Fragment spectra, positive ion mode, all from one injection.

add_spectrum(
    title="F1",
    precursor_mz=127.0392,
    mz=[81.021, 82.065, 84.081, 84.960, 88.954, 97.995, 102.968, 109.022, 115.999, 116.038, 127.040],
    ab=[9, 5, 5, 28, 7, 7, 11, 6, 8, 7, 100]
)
No confident formula. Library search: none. RT = 10.5 min

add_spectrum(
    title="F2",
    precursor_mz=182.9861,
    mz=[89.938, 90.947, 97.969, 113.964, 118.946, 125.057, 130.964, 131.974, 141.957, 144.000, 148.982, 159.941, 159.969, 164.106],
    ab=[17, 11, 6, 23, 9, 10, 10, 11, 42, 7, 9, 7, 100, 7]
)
Likely inorganic or metal-containing ion. Confidence 0.65. RT = 10.4 min

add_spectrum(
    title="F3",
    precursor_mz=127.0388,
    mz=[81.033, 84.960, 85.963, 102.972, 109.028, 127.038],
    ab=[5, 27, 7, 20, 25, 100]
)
Neutral losses: H2O to 109.028, CH2O2 to 81.033. Tentative composition C6H7O3+. This scan alone may not settle the call. RT = 10.5 min

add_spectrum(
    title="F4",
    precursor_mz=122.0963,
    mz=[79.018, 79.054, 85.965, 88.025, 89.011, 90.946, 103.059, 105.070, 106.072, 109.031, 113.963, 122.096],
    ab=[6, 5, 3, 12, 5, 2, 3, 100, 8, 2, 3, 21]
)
Neutral losses: NH3 to 105.070. The ion is C8H12N+. This scan alone may not settle the call. Confidence 0.98. RT = 10.5 min

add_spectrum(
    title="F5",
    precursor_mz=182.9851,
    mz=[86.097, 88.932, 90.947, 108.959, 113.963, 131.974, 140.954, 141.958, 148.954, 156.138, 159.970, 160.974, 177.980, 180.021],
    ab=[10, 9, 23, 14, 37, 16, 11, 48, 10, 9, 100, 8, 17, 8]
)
Likely inorganic or metal-containing ion. Confidence 0.80. RT = 10.4 min

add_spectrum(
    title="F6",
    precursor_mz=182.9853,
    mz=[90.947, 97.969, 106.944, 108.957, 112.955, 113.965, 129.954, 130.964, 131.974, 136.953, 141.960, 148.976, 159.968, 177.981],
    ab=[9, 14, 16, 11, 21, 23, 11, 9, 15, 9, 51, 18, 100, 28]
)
Likely inorganic or metal-containing ion. Confidence 0.65. RT = 11.0 min

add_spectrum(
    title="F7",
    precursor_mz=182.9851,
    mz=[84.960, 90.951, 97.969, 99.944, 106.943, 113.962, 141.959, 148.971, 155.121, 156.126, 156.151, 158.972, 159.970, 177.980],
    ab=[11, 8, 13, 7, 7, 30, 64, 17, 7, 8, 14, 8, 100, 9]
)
Likely inorganic or metal-containing ion. Confidence 0.65. RT = 11.0 min

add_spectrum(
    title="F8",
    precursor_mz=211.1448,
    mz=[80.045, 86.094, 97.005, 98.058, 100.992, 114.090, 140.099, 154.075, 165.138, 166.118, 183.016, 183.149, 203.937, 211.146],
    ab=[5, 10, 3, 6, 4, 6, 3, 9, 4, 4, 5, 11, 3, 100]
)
Neutral losses: CO to 183.149, CH2O2 to 165.138. No confident formula. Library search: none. RT = 10.8 min

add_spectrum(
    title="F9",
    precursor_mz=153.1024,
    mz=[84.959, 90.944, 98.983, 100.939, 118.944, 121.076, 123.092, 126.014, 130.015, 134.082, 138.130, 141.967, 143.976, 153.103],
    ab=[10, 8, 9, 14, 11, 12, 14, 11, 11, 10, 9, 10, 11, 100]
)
Neutral losses: CH2O to 123.092, CH4O to 121.076. Tentative composition C8H13N2O+. This scan alone may not settle the call. RT = 10.4 min

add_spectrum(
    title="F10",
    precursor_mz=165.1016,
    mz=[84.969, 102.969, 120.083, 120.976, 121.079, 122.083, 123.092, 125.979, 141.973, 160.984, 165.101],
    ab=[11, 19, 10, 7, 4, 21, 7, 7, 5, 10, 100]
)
Neutral losses: C2H2O to 123.092. Fragments with one fitting formula: 123.092 C7H11N2+. No confident formula. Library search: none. RT = 10.7 min

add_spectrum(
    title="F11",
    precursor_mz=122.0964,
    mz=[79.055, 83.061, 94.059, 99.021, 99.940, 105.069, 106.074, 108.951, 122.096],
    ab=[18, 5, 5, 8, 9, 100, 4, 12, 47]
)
Neutral losses: NH3 to 105.069. The ion is C8H12N+. This scan alone may not settle the call. Confidence 0.98. RT = 10.5 min

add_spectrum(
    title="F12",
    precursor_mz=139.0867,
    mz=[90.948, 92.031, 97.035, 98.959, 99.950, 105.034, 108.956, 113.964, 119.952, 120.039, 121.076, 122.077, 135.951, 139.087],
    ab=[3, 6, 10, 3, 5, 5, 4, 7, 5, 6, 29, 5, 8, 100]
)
Neutral losses: H2O to 121.076. Ion C7H11N2O+, likely [M+H]+ of C7H10N2O; structure open. RT = 10.4 min

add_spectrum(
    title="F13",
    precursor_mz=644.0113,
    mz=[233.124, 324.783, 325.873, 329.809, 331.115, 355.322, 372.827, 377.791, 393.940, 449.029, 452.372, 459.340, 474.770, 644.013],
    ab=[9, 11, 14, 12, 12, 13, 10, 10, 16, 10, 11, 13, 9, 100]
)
Likely inorganic or metal-containing ion. Confidence 0.65. RT = 10.5 min

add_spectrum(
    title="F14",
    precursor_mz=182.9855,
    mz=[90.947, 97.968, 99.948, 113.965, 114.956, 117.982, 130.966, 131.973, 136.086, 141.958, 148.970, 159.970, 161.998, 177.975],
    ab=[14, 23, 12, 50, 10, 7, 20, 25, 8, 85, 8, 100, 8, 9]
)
Likely inorganic or metal-containing ion. Confidence 0.65. RT = 10.5 min

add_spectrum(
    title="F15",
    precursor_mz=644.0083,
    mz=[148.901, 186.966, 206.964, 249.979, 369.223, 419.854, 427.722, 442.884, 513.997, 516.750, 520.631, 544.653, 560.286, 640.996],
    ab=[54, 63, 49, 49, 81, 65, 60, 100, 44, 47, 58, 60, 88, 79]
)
Likely inorganic or metal-containing ion. Confidence 0.65. RT = 10.5 min

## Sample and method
Source: Escherichia coli
Mass spectrometer: maXis 4G
Preparation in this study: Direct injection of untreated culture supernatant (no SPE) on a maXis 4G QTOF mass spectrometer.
Extract: untreated, no SPE
Material: culture supernatant
Setting: American Gut bloom isolates
Method: direct injection, maXis 4G
Dataset: AMG Bloom Attack untreated supernatant
Tags: bloom, bacteria, cultures
